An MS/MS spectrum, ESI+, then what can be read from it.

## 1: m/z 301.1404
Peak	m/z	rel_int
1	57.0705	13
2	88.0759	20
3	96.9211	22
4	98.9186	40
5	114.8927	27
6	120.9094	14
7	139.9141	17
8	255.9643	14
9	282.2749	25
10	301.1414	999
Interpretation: Ion formula C16H22NaO4+; adduct and structure open. This ion alone may not settle the call. It comes off at 7.1 min. Energy setting: 40.

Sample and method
Organism: Homo sapiens
MS platform: Thermo Q Exactive HF-X Orbitrap
Genotype: non-targeting control shRNA
Material: gastric cancer cells
Strain: SNU-668 Erastin-resistant
Method: positive ion mode
Sample metadata: sample source: NC2
Dataset: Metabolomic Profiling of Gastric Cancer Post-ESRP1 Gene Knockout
